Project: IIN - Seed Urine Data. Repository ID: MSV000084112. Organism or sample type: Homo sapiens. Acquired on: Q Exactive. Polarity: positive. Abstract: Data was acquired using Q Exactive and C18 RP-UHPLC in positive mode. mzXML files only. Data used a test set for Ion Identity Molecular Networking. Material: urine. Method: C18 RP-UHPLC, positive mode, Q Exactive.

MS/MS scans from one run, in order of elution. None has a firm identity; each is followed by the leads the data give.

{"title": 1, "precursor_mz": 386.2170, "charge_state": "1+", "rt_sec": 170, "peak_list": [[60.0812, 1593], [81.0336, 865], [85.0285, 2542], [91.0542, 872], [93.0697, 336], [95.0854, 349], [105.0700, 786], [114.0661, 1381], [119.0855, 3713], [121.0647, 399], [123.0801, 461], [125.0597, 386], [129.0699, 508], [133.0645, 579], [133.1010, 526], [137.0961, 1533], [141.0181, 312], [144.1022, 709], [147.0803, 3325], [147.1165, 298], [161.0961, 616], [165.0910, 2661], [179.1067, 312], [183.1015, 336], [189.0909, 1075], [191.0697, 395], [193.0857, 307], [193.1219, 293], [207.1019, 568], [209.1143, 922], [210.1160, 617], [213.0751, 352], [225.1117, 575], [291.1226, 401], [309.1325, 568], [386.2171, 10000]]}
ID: Ion C19H32NO7+, likely [M+H]+ of C19H31NO7; structure open. Class: Fatty Acyls. Estimated probability 0.89.
Fragment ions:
- 60.0812 C3H10N+
- 81.0336 C5H5O+
- 85.0285 C4H5O2+
- 91.0542 C7H7+
- 93.0697 C7H9+
- 95.0854 C7H11+
- 105.0700 C8H9+
- 119.0855 C9H11+
- 121.0647 C8H9O+
- 123.0801 C8H11O+
- 125.0597 C7H9O2+
- 129.0699 C10H9+
- 133.0645 C9H9O+
- 133.1010 C10H13+
- 137.0961 C9H13O+
- 141.0181 C6H5O4+
- 144.1022 C7H14NO2+
- 147.0803 C10H11O+
- 147.1165 C11H15+
- 161.0961 C11H13O+
- 165.0910 C10H13O2+
- 179.1067 C11H15O2+
- 183.1015 C10H15O3+
- 189.0909 C12H13O2+
- 191.0697 C11H11O3+
- 193.0857 C11H13O3+
- 193.1219 C12H17O2+
- 207.1019 C12H15O3+
- 213.0751 C10H13O5+
- 225.1117 C12H17O4+
- 291.1226 C16H19O5+ (C3H13NO2 lost)
- 309.1325 C16H21O6+ (C3H11NO lost)
- 386.2171 precursor

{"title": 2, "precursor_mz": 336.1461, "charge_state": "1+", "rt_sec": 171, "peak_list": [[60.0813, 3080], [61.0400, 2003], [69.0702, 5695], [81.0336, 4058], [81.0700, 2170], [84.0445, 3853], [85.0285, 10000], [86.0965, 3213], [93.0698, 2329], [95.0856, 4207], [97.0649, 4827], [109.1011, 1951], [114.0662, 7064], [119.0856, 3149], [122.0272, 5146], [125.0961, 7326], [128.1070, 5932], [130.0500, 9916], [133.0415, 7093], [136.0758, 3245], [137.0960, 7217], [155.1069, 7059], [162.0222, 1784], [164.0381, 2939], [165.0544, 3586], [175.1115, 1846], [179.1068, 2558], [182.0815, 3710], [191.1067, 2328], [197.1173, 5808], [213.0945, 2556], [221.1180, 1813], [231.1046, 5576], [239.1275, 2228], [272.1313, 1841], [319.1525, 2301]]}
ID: Tentative formulas, best first: C14H26NO6S+ (89% of fragment height). Losses from the precursor: CH2O2 + H2O to 272.1313. Fragments with one fitting formula: 155.1069 C9H15O2+, 137.0960 C9H13O+, 136.0758 C8H10NO+, 130.0500 C5H8NO3+, 128.1070 C7H14NO+, 125.0961 C8H13O+, 119.0856 C9H11+, 114.0662 C4H8N3O+, 109.1011 C8H13+, 97.0649 C6H9O+, 95.0856 C7H11+, 93.0698 C7H9+, 86.0965 C5H12N+, 85.0285 C4H5O2+, 84.0445 C4H6NO+, 81.0700 C6H9+, 81.0336 C5H5O+, 69.0702 C5H9+, 60.0813 C3H10N+.

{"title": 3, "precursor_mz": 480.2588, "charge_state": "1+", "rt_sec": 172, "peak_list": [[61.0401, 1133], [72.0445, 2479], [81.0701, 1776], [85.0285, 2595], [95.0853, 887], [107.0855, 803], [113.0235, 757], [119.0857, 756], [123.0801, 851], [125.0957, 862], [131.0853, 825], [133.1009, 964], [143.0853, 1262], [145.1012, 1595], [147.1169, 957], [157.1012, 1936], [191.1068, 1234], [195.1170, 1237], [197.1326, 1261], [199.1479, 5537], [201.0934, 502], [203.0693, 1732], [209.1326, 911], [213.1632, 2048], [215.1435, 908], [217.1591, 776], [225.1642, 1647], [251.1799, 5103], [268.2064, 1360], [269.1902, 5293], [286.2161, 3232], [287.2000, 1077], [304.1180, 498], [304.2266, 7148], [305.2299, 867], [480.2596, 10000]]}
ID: Ion C25H38NO8+, likely [M+H]+ of C25H37NO8; structure open. Estimated probability 0.88.
Fragment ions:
- 72.0445 C3H6NO+
- 81.0701 C6H9+
- 85.0285 C4H5O2+
- 95.0853 C7H11+
- 107.0855 C8H11+
- 113.0235 C5H5O3+
- 119.0857 C9H11+
- 123.0801 C8H11O+
- 125.0957 C8H13O+
- 131.0853 C10H11+
- 133.1009 C10H13+
- 143.0853 C11H11+
- 145.1012 C11H13+
- 147.1169 C11H15+
- 157.1012 C12H13+
- 191.1068 C12H15O2+
- 195.1170 C15H15+
- 197.1326 C15H17+
- 199.1479 C15H19+
- 203.0693 C12H11O3+
- 209.1326 C16H17+
- 213.1632 C16H21+
- 215.1435 C15H19O+
- 217.1591 C15H21O+
- 225.1642 C17H21+
- 251.1799 C19H23+
- 268.2064 C19H26N+
- 269.1902 C19H25O+
- 286.2161 C19H28NO+
- 287.2000 C19H27O2+
- 304.1180 C16H18NO5+
- 304.2266 C19H30NO2+
- 480.2596 precursor

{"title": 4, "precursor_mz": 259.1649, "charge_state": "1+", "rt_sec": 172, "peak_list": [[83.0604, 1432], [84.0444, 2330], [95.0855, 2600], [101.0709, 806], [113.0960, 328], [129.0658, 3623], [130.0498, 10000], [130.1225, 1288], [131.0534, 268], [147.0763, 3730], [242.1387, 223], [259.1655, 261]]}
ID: [M+H]+ of C12H22N2O4; a weak lead is 4-methylhexanoylglutamine, CCC(C)CCC(=O)NC(CCC(N)=O)C(=O)O or something close to it. Estimated probability 0.53.
Structure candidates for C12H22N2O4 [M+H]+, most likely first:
- Gln-C7:0, CCCCCCC(=O)NC(CCC(N)=O)C(=O)O: 0.30
- 4-methylhexanoylglutamine, CCC(C)CCC(=O)NC(CCC(N)=O)C(=O)O: 0.14
- CC(C)CCCC(=O)NC(CCC(N)=O)C(=O)O (in silico): 0.04
- none of these: 0.52
Fragment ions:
- 83.0604 C4H7N2+
- 84.0444 C4H6NO+
- 95.0855 C7H11+
- 101.0709 C4H9N2O+
- 129.0658 C5H9N2O2+
- 130.0498 C5H8NO3+
- 130.1225 C7H16NO+
- 147.0763 C5H11N2O3+
- 259.1655 precursor

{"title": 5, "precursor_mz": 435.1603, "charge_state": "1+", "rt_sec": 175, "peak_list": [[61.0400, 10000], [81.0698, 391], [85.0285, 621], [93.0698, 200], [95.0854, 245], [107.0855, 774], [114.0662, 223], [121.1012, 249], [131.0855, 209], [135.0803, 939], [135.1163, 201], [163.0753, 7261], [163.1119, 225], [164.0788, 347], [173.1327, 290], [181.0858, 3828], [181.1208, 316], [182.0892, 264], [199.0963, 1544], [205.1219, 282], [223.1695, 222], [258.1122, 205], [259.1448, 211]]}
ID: Tentative formulas, best first: C17H27N2O11+ (94% of fragment height). If right, neutral C17H26N2O11, [M+H]+. If C17H27N2O11+: fragments: 199.0963 C10H15O4+, 181.0858 C10H13O3+, 163.0753 C10H11O2+, 135.0803 C9H11O+, 107.0855 C8H11+, 85.0285 C4H5O2+.

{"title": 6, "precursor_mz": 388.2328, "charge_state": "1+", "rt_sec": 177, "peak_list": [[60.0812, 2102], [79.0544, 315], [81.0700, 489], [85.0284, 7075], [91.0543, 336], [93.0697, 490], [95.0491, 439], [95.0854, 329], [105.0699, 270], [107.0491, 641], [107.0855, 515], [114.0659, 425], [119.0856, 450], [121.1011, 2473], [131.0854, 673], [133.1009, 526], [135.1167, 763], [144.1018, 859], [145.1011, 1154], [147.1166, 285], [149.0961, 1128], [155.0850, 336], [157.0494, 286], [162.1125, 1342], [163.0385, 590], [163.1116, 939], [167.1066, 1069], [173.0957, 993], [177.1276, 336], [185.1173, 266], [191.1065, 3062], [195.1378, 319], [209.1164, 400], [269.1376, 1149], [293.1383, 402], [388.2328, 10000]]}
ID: Ion C19H34NO7+, likely [M+H]+ of C19H33NO7; structure open. Class: Fatty Acyls. Estimated probability 0.97.
Fragment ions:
- 60.0812 C3H10N+
- 79.0544 C6H7+
- 81.0700 C6H9+
- 85.0284 C4H5O2+
- 91.0543 C7H7+
- 93.0697 C7H9+
- 95.0491 C6H7O+
- 95.0854 C7H11+
- 107.0491 C7H7O+
- 107.0855 C8H11+
- 119.0856 C9H11+
- 121.1011 C9H13+
- 131.0854 C10H11+
- 133.1009 C10H13+
- 135.1167 C10H15+
- 144.1018 C7H14NO2+
- 145.1011 C11H13+
- 147.1166 C11H15+
- 149.0961 C10H13O+
- 155.0850 C12H11+
- 157.0494 C7H9O4+
- 162.1125 C7H16NO3+
- 163.0385 C9H7O3+
- 163.1116 C11H15O+
- 167.1066 C10H15O2+
- 173.0957 C12H13O+
- 177.1276 C12H17O+
- 191.1065 C12H15O2+
- 195.1378 C12H19O2+
- 209.1164 C12H17O3+
- 269.1376 C14H21O5+
- 293.1383 C16H21O5+ (C3H13NO2 lost)
- 388.2328 precursor

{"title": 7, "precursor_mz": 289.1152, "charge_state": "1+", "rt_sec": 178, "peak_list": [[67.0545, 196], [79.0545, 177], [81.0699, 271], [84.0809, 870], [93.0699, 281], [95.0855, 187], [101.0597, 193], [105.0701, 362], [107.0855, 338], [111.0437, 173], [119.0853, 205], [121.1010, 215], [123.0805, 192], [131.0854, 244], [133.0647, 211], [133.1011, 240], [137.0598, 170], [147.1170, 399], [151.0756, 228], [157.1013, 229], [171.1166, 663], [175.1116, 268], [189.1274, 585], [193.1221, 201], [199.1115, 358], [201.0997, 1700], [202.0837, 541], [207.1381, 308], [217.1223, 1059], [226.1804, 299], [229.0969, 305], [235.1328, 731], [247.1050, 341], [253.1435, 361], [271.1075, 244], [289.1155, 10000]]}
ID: Ion C13H18N2NaO4+, likely [M+Na]+ of C13H18N2O4; structure open. A better scan would help confirm this. Estimated probability 0.72.
Fragment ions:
- 67.0545 C5H7+
- 79.0545 C6H7+
- 81.0699 C6H9+
- 84.0809 C5H10N+
- 93.0699 C7H9+
- 95.0855 C7H11+
- 101.0597 C5H9O2+
- 105.0701 C8H9+
- 107.0855 C8H11+
- 111.0437 C6H7O2+
- 119.0853 C9H11+
- 121.1010 C9H13+
- 123.0805 C8H11O+
- 131.0854 C10H11+
- 133.0647 C9H9O+
- 133.1011 C10H13+
- 137.0598 C8H9O2+
- 147.1170 C11H15+
- 151.0756 C9H11O2+
- 157.1013 C12H13+
- 175.1116 C12H15O+
- 193.1221 C12H17O2+ (CHN2NaO2 lost)
- 201.0997 C10H14N2NaO+ (C3H4O3 lost)
- 202.0837 C10H13NNaO2+ (C3H5NO2 lost)
- 229.0969 C13H13N2O2+ (H5NaO2 lost)
- 247.1050 C11H16N2NaO3+ (C2H2O lost)
- 289.1155 precursor

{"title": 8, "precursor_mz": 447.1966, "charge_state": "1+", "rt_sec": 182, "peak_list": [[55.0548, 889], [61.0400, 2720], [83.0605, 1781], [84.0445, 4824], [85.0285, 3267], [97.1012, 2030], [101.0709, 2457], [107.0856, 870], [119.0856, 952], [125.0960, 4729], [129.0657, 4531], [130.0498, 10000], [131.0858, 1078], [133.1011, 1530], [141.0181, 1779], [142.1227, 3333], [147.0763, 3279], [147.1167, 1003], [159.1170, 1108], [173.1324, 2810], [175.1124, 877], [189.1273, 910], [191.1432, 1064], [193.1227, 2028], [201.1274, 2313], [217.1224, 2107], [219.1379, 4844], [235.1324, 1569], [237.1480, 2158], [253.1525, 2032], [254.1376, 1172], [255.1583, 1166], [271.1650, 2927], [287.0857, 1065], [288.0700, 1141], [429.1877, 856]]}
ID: Ion C19H31N2O10+, likely [M+H]+ of C19H30N2O10; structure open. Estimated probability 0.79.
Fragment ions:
- 55.0548 C4H7+
- 83.0605 C4H7N2+
- 84.0445 C4H6NO+
- 85.0285 C4H5O2+
- 97.1012 C7H13+
- 101.0709 C4H9N2O+
- 107.0856 C8H11+
- 119.0856 C9H11+
- 125.0960 C8H13O+
- 129.0657 C5H9N2O2+
- 130.0498 C5H8NO3+
- 131.0858 C10H11+
- 133.1011 C10H13+
- 141.0181 C6H5O4+
- 142.1227 C8H16NO+
- 147.0763 C5H11N2O3+
- 147.1167 C11H15+
- 159.1170 C12H15+
- 173.1324 C13H17+
- 175.1124 C12H15O+
- 189.1273 C13H17O+
- 191.1432 C13H19O+
- 193.1227 C12H17O2+
- 201.1274 C14H17O+
- 217.1224 C14H17O2+
- 219.1379 C14H19O2+
- 235.1324 C14H19O3+
- 237.1480 C14H21O3+
- 254.1376 C13H20NO4+
- 255.1583 C14H23O4+
- 271.1650 C13H23N2O4+
- 288.0700 C11H14NO8+
- 429.1877 C19H29N2O9+ (H2O lost)

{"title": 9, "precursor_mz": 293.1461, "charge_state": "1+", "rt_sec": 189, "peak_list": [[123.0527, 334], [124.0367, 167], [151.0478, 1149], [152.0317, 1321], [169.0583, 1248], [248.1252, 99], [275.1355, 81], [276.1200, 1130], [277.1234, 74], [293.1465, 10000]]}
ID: Tentatively the lipid FA 8:1 amide of glutamine (C13H22N2O4, [M+Na]+). Estimated probability 0.57.
Fragment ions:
- 123.0527 C4H8N2NaO+
- 124.0367 C4H7NNaO2+
- 151.0478 C5H8N2NaO2+
- 152.0317 C5H7NNaO3+
- 169.0583 C5H10N2NaO3+
- 248.1252 C12H19NNaO3+ (CH3NO lost)
- 275.1355 C13H20N2NaO3+ (H2O lost)
- 276.1200 C13H19NNaO4+ (NH3 lost)
- 293.1465 precursor

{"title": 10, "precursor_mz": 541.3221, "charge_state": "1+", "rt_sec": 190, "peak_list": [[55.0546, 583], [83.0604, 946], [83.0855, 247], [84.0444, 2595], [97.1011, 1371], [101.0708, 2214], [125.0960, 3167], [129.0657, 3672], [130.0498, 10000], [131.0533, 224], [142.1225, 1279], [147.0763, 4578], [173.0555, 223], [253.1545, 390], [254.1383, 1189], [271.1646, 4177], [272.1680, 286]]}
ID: Best ion formula, uncertain: C26H45N4O8+. Class: Carboxylic acids and derivatives. Estimated probability 0.85.
Fragment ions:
- 55.0546 C4H7+
- 83.0604 C4H7N2+
- 84.0444 C4H6NO+
- 97.1011 C7H13+
- 101.0708 C4H9N2O+
- 125.0960 C8H13O+
- 129.0657 C5H9N2O2+
- 130.0498 C5H8NO3+
- 142.1225 C8H16NO+
- 147.0763 C5H11N2O3+
- 254.1383 C13H20NO4+
- 271.1646 C13H23N2O4+

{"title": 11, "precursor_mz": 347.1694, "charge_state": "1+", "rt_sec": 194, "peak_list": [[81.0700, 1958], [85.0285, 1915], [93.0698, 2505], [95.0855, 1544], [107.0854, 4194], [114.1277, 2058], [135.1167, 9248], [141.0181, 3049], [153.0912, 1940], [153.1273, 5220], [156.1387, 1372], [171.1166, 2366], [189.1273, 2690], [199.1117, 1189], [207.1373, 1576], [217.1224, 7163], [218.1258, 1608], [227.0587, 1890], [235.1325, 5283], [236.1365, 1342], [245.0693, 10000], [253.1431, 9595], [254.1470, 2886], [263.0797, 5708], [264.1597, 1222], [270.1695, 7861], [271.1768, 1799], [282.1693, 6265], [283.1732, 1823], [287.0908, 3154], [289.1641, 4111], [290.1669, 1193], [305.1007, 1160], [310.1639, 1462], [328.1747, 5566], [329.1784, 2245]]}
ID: Best ion formula, uncertain: C16H27O8+. Estimated probability 0.58.
Fragment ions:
- 81.0700 C6H9+
- 85.0285 C4H5O2+
- 93.0698 C7H9+
- 95.0855 C7H11+
- 107.0854 C8H11+
- 135.1167 C10H15+
- 141.0181 C6H5O4+
- 153.0912 C9H13O2+
- 153.1273 C10H17O+
- 171.1166 C13H15+
- 189.1273 C13H17O+
- 199.1117 C14H15O+
- 207.1373 C13H19O2+
- 217.1224 C14H17O2+
- 235.1325 C14H19O3+
- 253.1431 C14H21O4+ (C2H6O4 lost)
- 289.1641 C14H25O6+ (C2H2O2 lost)

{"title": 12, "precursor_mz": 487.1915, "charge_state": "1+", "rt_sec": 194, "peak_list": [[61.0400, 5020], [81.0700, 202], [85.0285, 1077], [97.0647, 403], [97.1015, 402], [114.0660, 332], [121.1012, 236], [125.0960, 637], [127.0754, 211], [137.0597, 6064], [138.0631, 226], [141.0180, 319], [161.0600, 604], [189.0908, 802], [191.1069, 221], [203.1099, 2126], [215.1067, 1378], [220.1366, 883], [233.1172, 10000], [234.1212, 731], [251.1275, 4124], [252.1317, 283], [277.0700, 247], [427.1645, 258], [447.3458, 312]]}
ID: Fragments with one fitting formula: 125.0960 C8H13O+, 85.0285 C4H5O2+.

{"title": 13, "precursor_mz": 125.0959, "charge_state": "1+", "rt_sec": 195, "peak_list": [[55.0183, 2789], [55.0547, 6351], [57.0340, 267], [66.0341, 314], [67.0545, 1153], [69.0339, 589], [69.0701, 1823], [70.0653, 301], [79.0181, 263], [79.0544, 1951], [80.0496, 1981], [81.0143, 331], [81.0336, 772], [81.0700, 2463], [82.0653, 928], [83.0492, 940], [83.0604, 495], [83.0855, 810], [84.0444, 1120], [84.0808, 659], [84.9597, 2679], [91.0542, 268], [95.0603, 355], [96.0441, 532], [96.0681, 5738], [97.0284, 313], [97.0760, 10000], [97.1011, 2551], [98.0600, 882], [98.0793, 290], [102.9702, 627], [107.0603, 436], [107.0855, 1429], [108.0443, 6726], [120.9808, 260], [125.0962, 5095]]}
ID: The ion is C8H13O+.

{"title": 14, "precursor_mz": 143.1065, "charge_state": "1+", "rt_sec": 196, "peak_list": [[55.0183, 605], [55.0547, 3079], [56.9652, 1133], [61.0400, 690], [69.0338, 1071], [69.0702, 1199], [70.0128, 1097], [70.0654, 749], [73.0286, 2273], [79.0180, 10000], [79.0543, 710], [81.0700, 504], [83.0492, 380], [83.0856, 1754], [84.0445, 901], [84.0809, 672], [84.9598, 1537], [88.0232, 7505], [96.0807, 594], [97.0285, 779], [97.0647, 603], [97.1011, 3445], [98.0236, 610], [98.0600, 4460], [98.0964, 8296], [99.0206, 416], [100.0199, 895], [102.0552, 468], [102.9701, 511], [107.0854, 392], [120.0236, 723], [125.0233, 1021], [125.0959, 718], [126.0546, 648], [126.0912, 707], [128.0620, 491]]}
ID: Ion C8H15O2+, likely [M+H]+ of C8H14O2; structure open. Much of the strong signal is not assigned to this ion.

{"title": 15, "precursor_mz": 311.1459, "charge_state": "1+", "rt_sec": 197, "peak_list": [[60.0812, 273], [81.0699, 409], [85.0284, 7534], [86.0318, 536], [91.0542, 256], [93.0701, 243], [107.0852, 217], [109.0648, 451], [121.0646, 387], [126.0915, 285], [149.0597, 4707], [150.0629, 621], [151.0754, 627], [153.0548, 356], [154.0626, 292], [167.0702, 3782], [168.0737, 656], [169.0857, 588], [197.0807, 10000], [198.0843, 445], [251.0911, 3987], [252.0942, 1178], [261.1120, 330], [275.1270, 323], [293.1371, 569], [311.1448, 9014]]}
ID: Best ion formula, uncertain: C14H24NaO6+. This ion alone may not settle the call. Estimated probability 0.53.
Fragment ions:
- 81.0699 C6H9+
- 85.0284 C4H5O2+
- 109.0648 C7H9O+
- 149.0597 C9H9O2+
- 151.0754 C9H11O2+
- 167.0702 C9H11O3+
- 169.0857 C9H13O3+
- 197.0807 C10H13O4+
- 293.1371 C14H22NaO5+ (H2O lost)
- 311.1448 precursor

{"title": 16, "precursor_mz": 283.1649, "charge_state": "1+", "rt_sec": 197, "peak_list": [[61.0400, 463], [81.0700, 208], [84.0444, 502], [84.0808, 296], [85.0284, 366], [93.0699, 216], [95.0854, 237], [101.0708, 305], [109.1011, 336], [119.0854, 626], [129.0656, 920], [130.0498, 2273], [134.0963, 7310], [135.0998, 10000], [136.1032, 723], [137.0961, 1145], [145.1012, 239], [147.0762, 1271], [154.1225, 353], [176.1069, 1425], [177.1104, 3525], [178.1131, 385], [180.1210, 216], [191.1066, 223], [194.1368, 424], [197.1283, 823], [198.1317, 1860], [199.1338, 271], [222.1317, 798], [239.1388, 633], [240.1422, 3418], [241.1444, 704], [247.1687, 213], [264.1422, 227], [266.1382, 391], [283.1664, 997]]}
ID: Ion C14H23N2O4+, likely [M+H]+ of C14H22N2O4; structure open. Much of the strong signal is not assigned to this ion.
